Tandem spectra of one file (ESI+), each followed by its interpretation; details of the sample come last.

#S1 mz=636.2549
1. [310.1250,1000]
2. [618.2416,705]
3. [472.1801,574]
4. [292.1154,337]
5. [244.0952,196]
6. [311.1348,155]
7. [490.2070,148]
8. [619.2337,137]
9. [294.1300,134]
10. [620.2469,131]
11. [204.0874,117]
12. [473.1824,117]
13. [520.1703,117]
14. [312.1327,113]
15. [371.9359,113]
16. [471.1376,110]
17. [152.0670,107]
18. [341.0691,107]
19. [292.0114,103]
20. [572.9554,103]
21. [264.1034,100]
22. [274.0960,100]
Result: Best ion formula, uncertain: C27H42NO16+. This scan alone may not settle the call. RT = 35 s.
Annotated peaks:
618.2416 C27H40NO15+ (loss of H2O)
520.1703 C21H30NO14+
490.2070 C25H32NO9+
472.1801 C21H30NO11+
311.1348 C12H23O9+
310.1250 C22H16NO+
294.1300 C22H16N+
264.1034 C17H14NO2+
244.0952 C14H14NO3+
204.0874 C8H14NO5+

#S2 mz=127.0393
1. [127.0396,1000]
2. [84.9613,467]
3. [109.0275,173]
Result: Best ion formula, uncertain: C6H7O3+. RT = 40 s

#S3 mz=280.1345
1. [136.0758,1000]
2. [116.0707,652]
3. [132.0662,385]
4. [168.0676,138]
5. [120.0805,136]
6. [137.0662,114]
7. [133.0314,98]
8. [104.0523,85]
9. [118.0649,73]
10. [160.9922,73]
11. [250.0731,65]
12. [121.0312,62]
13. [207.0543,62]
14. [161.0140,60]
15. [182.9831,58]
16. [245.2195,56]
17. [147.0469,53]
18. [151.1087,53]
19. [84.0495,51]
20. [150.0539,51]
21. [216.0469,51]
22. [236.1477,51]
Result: By mass alone: 132.0662 C5H10NO3+, 120.0805 C8H10N+, 118.0649 C8H8N+, 116.0707 C5H10NO2+. RT = 41 s

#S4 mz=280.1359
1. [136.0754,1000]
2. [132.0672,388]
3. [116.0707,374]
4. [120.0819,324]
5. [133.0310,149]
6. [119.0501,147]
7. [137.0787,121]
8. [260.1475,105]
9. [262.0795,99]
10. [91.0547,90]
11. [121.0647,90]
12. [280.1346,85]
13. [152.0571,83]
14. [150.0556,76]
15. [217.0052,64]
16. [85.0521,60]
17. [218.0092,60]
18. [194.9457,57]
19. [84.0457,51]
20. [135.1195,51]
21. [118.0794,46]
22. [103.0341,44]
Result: By mass alone: 120.0819 C8H10N+, 116.0707 C5H10NO2+, 91.0547 C7H7+, 84.0457 C4H6NO+. Often a marker: 120.0819 (phenylalanine immonium); isomers are possible. RT = 42 s

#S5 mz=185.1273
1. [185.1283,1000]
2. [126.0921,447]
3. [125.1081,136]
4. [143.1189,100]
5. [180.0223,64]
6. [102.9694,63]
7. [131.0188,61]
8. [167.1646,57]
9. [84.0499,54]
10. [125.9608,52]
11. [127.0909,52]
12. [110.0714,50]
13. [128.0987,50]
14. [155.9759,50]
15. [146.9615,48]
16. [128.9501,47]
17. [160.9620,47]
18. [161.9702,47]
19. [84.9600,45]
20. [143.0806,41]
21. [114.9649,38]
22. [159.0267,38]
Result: [M+H]+ of C9H16N2O2, probably N-[3-(2-oxopyrrolidin-1-yl)propyl]acetamide, CC(=O)NCCCN1CCCC1=O. This scan alone may not settle the call. RT = 43 s.
Ranked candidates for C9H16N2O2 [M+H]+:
0.71 N-[3-(2-oxopyrrolidin-1-yl)propyl]acetamide, CC(=O)NCCCN1CCCC1=O
0.29 something else
Annotated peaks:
185.1283 precursor
143.1189 C7H15N2O+ (loss of C2H2O)
143.0806 C6H11N2O2+ (loss of C3H6)
126.0921 C7H12NO+ from *CCCN1CCCC1=O
125.1081 C7H13N2+ (loss of C2H4O2)

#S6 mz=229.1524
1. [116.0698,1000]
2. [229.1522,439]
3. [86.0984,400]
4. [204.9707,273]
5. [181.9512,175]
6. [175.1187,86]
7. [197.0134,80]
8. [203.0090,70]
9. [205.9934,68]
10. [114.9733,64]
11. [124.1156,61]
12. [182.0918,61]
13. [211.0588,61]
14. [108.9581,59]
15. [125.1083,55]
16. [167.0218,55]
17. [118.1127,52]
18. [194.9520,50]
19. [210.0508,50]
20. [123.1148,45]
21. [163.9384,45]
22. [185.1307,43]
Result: By mass alone: 116.0698 C5H10NO2+. RT = 47 s

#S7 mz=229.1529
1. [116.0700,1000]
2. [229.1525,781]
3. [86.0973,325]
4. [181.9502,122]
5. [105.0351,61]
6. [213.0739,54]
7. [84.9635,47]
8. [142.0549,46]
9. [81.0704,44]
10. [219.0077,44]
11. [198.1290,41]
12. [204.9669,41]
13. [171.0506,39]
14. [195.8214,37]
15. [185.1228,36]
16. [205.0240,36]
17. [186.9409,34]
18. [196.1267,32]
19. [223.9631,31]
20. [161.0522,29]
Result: By mass alone: 116.0700 C5H10NO2+, 86.0973 C5H12N+. Often a marker: 86.0973 (leucine or isoleucine immonium); isomers are possible. RT = 49 s

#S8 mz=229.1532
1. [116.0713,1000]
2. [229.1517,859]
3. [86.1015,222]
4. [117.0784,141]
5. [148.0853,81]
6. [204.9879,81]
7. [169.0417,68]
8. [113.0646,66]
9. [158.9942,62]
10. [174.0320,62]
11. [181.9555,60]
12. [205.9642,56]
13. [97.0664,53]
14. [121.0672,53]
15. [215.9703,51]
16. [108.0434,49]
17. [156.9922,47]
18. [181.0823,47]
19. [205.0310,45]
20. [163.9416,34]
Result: Tentative formulas, best first: C11H21N2O3+ (score 0.09, explains 33%). RT = 50 s

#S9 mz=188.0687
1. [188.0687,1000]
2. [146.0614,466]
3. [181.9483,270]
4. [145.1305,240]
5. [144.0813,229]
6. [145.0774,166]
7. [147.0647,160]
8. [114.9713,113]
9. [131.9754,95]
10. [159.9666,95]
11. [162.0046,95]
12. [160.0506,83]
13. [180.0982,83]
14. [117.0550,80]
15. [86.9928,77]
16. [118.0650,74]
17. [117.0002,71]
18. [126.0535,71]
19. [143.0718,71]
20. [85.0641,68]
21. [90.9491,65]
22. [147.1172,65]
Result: Best ion formula, uncertain: C9H11NNaO2+. This scan alone may not settle the call. RT = 51 s

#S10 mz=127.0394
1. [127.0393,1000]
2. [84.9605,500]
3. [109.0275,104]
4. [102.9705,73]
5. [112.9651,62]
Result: Best ion formula, uncertain: C6H7O3+. RT = 52 s

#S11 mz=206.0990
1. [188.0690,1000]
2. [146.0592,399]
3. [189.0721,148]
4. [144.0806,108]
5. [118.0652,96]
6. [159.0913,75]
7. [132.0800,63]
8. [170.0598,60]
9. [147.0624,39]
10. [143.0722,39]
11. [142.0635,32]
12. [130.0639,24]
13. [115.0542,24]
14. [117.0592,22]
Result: By mass alone: 144.0806 C10H10N+, 118.0652 C8H8N+. RT = 54 s

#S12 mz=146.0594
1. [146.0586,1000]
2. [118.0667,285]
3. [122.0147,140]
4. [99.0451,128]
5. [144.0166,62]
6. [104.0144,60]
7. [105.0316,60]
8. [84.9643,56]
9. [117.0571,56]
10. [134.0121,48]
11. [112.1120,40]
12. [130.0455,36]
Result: By mass alone: 99.0451 C5H7O2+. RT = 55 s

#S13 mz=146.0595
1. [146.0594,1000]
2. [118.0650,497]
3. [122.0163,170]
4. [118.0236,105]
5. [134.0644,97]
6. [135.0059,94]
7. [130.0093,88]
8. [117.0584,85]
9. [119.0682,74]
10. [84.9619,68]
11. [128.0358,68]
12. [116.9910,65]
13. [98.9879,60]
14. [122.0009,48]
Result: Best ion formula, uncertain: C9H8NO+. RT = 56 s

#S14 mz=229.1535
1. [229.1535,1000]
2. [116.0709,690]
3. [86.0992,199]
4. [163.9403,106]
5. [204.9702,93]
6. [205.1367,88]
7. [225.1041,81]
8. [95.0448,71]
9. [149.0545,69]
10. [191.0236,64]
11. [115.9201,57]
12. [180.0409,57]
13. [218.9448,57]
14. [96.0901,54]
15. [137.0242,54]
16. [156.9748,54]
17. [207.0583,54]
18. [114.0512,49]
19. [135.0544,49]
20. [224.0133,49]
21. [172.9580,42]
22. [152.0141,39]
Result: C11H21N2O3+; most likely C11H20N2O3 as [M+H]+. No structure assigned. Class: Carboxylic acids and derivatives. This scan alone may not settle the call. RT = 58 s.
Ranked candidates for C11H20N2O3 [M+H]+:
0.09 H-Ile-Pro-OH, CCC(C)C(N)C(=O)N1CCCC1C(=O)O
0.07 Leucylproline, CC(C)CC(N)C(=O)N1CCCC1C(=O)O
0.84 something else
Annotated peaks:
229.1535 precursor
116.0709 C5H10NO2+

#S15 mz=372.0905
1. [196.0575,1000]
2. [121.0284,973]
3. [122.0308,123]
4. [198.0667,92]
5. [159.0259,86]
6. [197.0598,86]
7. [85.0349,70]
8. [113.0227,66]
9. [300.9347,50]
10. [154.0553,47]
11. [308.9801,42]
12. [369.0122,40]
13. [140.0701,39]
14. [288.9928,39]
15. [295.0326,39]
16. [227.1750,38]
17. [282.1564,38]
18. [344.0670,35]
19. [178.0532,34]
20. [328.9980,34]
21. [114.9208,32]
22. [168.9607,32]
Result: Ion formula C15H18NO10+; adduct and structure open. This scan alone may not settle the call. RT = 64 s.
Annotated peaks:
121.0284 C7H5O2+
113.0227 C5H5O3+

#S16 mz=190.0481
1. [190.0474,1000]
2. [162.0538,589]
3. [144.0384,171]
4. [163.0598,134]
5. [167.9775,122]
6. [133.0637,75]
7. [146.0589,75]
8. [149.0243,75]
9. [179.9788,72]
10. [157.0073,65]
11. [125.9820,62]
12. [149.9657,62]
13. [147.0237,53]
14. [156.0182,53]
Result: Neutral losses: CO to 162.0538, CO2 to 146.0589. RT = 83 s

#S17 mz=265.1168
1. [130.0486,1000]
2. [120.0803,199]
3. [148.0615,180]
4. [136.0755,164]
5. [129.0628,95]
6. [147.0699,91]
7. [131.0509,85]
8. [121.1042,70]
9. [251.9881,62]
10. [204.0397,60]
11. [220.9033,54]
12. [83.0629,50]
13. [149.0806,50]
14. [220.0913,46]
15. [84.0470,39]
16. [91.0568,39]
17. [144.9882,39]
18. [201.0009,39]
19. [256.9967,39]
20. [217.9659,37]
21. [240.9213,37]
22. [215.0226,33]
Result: Ion formula C13H17N2O4+; adduct and structure open. This scan alone may not settle the call. RT = 99 s

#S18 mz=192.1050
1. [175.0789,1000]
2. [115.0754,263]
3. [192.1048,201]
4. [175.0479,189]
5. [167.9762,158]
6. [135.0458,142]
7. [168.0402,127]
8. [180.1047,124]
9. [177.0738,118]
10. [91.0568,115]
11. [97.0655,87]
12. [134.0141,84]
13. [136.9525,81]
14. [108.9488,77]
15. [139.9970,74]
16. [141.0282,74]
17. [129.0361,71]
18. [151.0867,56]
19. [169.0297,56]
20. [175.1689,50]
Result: Tentatively 6-(2-aminoethylsulfanyl)hexanoic acid, NCCSCCCCCC(=O)O (C8H17NO2S, [M+H]+). This scan alone may not settle the call. RT = 108 s.
Ranked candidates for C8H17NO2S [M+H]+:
0.58 6-(2-aminoethylsulfanyl)hexanoic acid, NCCSCCCCCC(=O)O
0.42 something else
Annotated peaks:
192.1048 precursor
175.0789 C8H15O2S+ (loss of NH3)
129.0361 C6H9OS+ (loss of C2H9NO)
115.0754 C6H11O2+ (loss of C2H7NS)
97.0655 C6H9O+ (loss of C2H9NOS)
91.0568 C4H11S+

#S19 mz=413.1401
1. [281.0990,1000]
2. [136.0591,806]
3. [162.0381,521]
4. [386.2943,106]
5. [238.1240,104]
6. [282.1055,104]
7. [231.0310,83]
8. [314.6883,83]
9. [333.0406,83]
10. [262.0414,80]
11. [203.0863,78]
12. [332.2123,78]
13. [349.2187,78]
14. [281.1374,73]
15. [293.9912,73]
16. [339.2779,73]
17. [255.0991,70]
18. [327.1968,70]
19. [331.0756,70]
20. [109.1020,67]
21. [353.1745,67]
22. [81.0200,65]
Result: Tentatively N6-Threonylcarbamoyladenosine, CC(O)C(NC(=O)Nc1ncnc2c1ncn2C1OC(CO)C(O)C1O)C(=O)O (C15H20N6O8, [M+H]+). Class: Purine nucleosides. RT = 111 s.
Ranked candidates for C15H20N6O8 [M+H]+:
0.64 N6-Threonylcarbamoyladenosine, CC(O)C(NC(=O)Nc1ncnc2c1ncn2C1OC(CO)C(O)C1O)C(=O)O
0.04 CC(O)C(NC(=O)Nc1ncnc2c1ncn2C1(CO)OCC(O)C1O)C(=O)O
0.03 CC(O)C(NC(=O)Nc1ncnc2c1ncn2C1(O)COC(CO)C1O)C(=O)O
0.29 something else
Annotated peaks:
282.1055 C7H16N5O7+
281.0990 C10H13N6O4+
262.0414 C6H8N5O7+
109.1020 C8H13+

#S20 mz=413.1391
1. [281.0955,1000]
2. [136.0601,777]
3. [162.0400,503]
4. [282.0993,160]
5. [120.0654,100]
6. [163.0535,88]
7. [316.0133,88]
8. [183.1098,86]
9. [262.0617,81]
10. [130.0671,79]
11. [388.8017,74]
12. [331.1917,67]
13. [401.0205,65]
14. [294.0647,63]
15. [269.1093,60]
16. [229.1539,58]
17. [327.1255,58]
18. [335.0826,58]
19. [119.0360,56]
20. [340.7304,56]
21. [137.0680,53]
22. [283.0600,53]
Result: [M+H]+ of C15H20N6O8, probably N6-Threonylcarbamoyladenosine, CC(O)C(NC(=O)Nc1ncnc2c1ncn2C1OC(CO)C(O)C1O)C(=O)O. RT = 112 s.
Ranked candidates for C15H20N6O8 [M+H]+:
0.70 N6-Threonylcarbamoyladenosine, CC(O)C(NC(=O)Nc1ncnc2c1ncn2C1OC(CO)C(O)C1O)C(=O)O
0.30 something else
Annotated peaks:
294.0647 C14H8N5O3+
269.1093 C7H17N4O7+
183.1098 C4H15N4O4+
136.0601 C4H10NO4+
120.0654 C4H10NO3+ from *NC(C(=O)O)C(C)O
119.0360 C5H3N4+

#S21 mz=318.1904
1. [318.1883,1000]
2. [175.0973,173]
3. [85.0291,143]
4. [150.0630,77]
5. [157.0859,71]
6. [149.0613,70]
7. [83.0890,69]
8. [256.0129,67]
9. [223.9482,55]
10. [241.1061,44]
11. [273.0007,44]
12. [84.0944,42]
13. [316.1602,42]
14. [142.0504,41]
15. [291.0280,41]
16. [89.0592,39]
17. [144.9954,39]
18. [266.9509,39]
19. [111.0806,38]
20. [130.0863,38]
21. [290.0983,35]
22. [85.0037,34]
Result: By mass alone: 142.0504 C6H8NO3+, 89.0592 C4H9O2+, 85.0291 C4H5O2+. Often a marker: 89.0592 (polyethylene glycol unit); isomers are possible. RT = 126 s

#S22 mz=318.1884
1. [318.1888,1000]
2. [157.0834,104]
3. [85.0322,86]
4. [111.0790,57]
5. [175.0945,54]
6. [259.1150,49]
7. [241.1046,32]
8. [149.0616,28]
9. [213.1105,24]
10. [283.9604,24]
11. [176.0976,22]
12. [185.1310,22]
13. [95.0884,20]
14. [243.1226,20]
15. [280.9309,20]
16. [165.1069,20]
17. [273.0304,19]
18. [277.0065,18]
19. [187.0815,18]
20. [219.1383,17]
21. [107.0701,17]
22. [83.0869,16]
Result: Neutral losses: C3H9N to 259.1150. By mass alone: 107.0701 C4H11O3+. RT = 127 s

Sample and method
Organism or sample type: Homo sapiens
Instrument: impact
Sample: extract: ethanol-water (9:1); clinical group: healthy; time: day 2; method: C18 reverse phase, ESI positive, Maxis Impact HD; material: feces
Dataset: Malawi Legume Study
